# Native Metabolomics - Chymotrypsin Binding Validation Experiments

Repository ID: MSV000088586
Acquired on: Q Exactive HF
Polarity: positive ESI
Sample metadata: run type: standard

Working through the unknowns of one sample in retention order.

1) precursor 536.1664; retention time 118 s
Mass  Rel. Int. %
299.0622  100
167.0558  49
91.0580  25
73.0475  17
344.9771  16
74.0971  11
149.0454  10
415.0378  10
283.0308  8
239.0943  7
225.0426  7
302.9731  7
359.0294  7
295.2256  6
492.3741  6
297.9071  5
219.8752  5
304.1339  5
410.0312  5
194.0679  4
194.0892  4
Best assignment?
Likely siloxane background ion.

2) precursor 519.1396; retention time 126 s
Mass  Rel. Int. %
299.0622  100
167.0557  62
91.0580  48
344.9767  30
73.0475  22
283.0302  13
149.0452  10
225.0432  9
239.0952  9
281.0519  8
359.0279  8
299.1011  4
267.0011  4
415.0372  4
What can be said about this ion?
Likely siloxane background ion.

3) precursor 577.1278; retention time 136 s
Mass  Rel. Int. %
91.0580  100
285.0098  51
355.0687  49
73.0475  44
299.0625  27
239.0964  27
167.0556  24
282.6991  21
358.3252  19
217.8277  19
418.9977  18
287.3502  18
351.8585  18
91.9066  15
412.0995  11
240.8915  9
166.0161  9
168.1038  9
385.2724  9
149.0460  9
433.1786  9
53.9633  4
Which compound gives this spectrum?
Likely siloxane background ion.

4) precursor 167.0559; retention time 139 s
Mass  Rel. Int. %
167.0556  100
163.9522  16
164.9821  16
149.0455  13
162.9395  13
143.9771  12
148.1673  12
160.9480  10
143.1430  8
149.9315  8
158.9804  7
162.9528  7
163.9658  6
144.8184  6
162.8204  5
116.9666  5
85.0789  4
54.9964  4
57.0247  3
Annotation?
Neutral losses: H2O to 149.0455. Formula: undetermined. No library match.

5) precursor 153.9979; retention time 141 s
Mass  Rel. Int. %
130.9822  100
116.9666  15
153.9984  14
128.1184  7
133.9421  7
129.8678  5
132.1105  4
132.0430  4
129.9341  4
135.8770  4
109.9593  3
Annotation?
Likely inorganic or metal-containing ion.

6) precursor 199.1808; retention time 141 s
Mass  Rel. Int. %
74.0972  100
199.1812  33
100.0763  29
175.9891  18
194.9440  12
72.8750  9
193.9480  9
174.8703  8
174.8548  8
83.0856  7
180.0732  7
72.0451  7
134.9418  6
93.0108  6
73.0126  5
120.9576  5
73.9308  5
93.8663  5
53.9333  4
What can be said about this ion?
C11H23N2O+; most likely C11H22N2O as [M+H]+. No structure assigned. A better scan would help confirm this.
Annotated peaks: 199.1812 precursor; 100.0763 C5H10NO+ (C6H13N lost); 83.0856 C6H11+; 74.0972 C4H12N+; 72.0451 C3H6NO+
Chance of each structure for C11H22N2O [M+H]+: 3-cyclohexyl-1,1-diethylurea, CCN(CC)C(=O)NC1CCCCC1: 0.25; not listed: 0.75

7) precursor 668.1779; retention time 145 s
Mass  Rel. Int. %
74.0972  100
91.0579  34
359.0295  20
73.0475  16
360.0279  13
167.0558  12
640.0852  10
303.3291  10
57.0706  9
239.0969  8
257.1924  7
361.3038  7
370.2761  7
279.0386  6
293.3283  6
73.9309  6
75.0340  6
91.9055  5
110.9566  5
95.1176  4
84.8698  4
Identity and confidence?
Formula: undetermined. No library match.

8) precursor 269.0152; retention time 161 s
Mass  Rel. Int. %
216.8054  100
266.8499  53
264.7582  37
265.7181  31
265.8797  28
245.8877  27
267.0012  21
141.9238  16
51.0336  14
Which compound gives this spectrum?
Likely inorganic or metal-containing ion.
